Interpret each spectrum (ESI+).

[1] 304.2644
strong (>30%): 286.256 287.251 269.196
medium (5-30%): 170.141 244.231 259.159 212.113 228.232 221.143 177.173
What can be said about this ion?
Best ion formula, uncertain: C18H35NNaO+. Another ion of the same compound would help confirm this. Observed at 85.1 min.

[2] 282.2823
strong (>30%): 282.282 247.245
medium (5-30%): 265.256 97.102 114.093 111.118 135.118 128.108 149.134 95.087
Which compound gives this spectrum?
Probably FA 18:1 amide, C18H35NO, as [M+H]+. Confidence 0.75. Observed at 85.2 min.
Peak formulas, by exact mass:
- 95.087 C7H11+
- 97.102 C7H13+
- 111.118 C8H15+
- 114.093 C6H12NO+
- 128.108 C7H14NO+
- 135.118 C10H15+
- 149.134 C11H17+
- 247.245 C18H31+ (H2O + NH3 lost)
- 265.256 C18H33O+ (NH3 lost)
- 282.282 C18H36NO+ precursor

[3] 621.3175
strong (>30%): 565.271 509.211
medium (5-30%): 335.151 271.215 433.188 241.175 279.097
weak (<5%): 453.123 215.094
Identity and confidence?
Composition C33H51O7P2+; not identified further. This scan alone may not settle the call. Some main peaks are unassigned, so the spectrum may be mixed. Observed at 85.8 min.

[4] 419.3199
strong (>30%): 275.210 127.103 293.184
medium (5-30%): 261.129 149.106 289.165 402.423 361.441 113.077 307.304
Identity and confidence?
Best ion formula, uncertain: C26H43O4+. This scan alone may not settle the call. Some main peaks are unassigned, so the spectrum may be mixed. Observed at 86.0 min.

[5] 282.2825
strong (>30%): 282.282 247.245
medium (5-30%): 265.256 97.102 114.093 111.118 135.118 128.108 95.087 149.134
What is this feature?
Probably FA 18:1 amide, C18H35NO, as [M+H]+. Confidence 0.75. Observed at 86.3 min.
Peak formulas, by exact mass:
- 95.087 C7H11+
- 97.102 C7H13+
- 111.118 C8H15+
- 114.093 C6H12NO+
- 128.108 C7H14NO+
- 135.118 C10H15+
- 149.134 C11H17+
- 247.245 C18H31+ (H2O + NH3 lost)
- 265.256 C18H33O+ (NH3 lost)
- 282.282 C18H36NO+ precursor

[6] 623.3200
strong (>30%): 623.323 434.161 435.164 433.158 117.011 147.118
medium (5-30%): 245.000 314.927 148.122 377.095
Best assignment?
Best ion formula, uncertain: C33H51O7P2+. What was isolated is the M+2 isotope of that ion. Confidence 0.51. Observed at 86.5 min.

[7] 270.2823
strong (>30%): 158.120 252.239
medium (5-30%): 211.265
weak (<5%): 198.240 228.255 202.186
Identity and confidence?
Best ion formula, uncertain: C17H36NO+. This scan alone may not settle the call. Some main peaks are unassigned, so the spectrum may be mixed. Observed at 86.6 min.

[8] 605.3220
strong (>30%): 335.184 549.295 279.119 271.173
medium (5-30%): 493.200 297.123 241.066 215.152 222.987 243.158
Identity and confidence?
Likely Bis (2,4-di-tert-butylphenyl) pentaerythritol diphosphite, CC(C)(C)c1ccc(OP2OCC3(CO2)COP(Oc2ccc(C(C)(C)C)cc2C(C)(C)C)OC3)c(C(C)(C)C)c1 (C33H50O6P2, [M+H]+). Class: Benzene and substituted derivatives. This scan alone may not settle the call. Confidence 0.73. Observed at 87.0 min.
Peak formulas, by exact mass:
- 335.184 C19H28O3P+
- 493.200 C25H35O6P2+
- 549.295 C30H47O5P2+ (C3H4O lost)
Candidates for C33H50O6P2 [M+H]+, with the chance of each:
- Bis (2,4-di-tert-butylphenyl) pentaerythritol diphosphite, CC(C)(C)c1ccc(OP2OCC3(CO2)COP(Oc2ccc(C(C)(C)C)cc2C(C)(C)C)OC3)c(C(C)(C)C)c1 (0.73)
- other (0.27)

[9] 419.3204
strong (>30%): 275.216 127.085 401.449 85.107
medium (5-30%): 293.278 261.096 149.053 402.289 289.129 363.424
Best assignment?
Best ion formula, uncertain: C26H43O4+. This scan alone may not settle the call. Some main peaks are unassigned, so the spectrum may be mixed. Observed at 87.1 min.

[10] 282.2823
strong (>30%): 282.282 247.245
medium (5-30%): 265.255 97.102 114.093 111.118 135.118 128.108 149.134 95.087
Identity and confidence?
Probably FA 18:1 amide, C18H35NO, as [M+H]+. Confidence 0.75. Observed at 87.4 min.
Peak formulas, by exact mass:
- 95.087 C7H11+
- 97.102 C7H13+
- 111.118 C8H15+
- 114.093 C6H12NO+
- 128.108 C7H14NO+
- 135.118 C10H15+
- 149.134 C11H17+
- 247.245 C18H31+ (H2O + NH3 lost)
- 265.255 C18H33O+ (NH3 lost)
- 282.282 C18H36NO+ precursor

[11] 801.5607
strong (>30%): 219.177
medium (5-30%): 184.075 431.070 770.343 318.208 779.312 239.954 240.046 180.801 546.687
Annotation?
Best ion formula, uncertain: C48H73N4O6+. Another ion of the same compound would help confirm this. Confidence 0.71. Observed at 87.4 min.
Peak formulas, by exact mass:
- 184.075 C7H10N3O3+
- 219.177 C15H23O+

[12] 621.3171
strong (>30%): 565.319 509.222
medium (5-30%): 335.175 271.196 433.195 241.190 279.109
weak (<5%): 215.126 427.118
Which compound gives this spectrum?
Composition C33H51O7P2+; not identified further. This scan alone may not settle the call. Observed at 88.0 min.

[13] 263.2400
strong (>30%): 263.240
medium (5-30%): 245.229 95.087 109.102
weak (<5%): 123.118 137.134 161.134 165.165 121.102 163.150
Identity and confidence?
Likely formula C18H32O2 ([M+H-H2O]+, ion C18H31O+). Class: Fatty Acyls. Confidence 0.82. Observed at 88.0 min.
Peak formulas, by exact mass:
- 95.087 C7H11+
- 109.102 C8H13+
- 121.102 C9H13+
- 123.118 C9H15+
- 137.134 C10H17+
- 161.134 C12H17+
- 163.150 C12H19+
- 165.165 C12H21+ (C6H10O lost)
- 245.229 C18H29+ (H2O lost)
- 263.240 C18H31O+ precursor

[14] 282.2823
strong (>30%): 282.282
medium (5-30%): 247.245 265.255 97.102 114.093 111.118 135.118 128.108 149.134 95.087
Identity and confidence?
Probably FA 18:1 amide, C18H35NO, as [M+H]+. Confidence 0.75. Observed at 88.5 min.
Peak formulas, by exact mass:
- 95.087 C7H11+
- 97.102 C7H13+
- 111.118 C8H15+
- 114.093 C6H12NO+
- 128.108 C7H14NO+
- 135.118 C10H15+
- 149.134 C11H17+
- 247.245 C18H31+ (H2O + NH3 lost)
- 265.255 C18H33O+ (NH3 lost)
- 282.282 C18H36NO+ precursor

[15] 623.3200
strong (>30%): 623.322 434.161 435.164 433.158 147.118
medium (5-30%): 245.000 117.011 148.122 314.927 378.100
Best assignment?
Best ion formula, uncertain: C33H51O7P2+. What was isolated is the M+2 isotope of that ion. Observed at 88.7 min.

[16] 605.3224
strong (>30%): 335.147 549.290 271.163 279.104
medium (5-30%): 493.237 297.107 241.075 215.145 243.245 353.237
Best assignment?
Composition C33H51O6P2+; not identified further. Class: Benzene and substituted derivatives. This scan alone may not settle the call. Confidence 0.97. Observed at 89.2 min.
Peak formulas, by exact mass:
- 215.145 C15H19O+
- 493.237 C26H39O5P2+
- 549.290 C30H47O5P2+ (C3H4O lost)

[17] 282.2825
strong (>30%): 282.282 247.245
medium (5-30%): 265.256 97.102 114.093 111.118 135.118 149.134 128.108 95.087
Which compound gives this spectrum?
Probably FA 18:1 amide, C18H35NO, as [M+H]+. Confidence 0.75. Observed at 89.6 min.
Peak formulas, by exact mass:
- 95.087 C7H11+
- 97.102 C7H13+
- 111.118 C8H15+
- 114.093 C6H12NO+
- 128.108 C7H14NO+
- 135.118 C10H15+
- 149.134 C11H17+
- 247.245 C18H31+ (H2O + NH3 lost)
- 265.256 C18H33O+ (NH3 lost)
- 282.282 C18H36NO+ precursor

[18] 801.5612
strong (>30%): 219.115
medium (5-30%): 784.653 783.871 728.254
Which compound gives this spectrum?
Best ion formula, uncertain: C48H73N4O6+. Another ion of the same compound would help confirm this. Confidence 0.65. Observed at 89.6 min.
Peak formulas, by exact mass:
- 219.115 C12H15N2O2+

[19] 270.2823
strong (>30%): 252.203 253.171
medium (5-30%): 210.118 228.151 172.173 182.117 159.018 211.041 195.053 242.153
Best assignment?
Best ion formula, uncertain: C17H36NO+. This scan alone may not settle the call. Some main peaks are unassigned, so the spectrum may be mixed. Observed at 89.9 min.

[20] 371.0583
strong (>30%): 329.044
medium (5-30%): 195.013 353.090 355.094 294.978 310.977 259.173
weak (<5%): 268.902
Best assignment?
Likely inorganic or metal-containing ion. This scan alone may not settle the call. Confidence 0.76. Observed at 90.0 min.

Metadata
Sample origin: Mus musculus
Instrument: LTQ Orbitrap Velos
Preparation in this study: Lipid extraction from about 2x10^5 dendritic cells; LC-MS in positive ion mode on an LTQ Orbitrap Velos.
Material: dendritic cells
Time: 0 h
Treatment: untreated
Method: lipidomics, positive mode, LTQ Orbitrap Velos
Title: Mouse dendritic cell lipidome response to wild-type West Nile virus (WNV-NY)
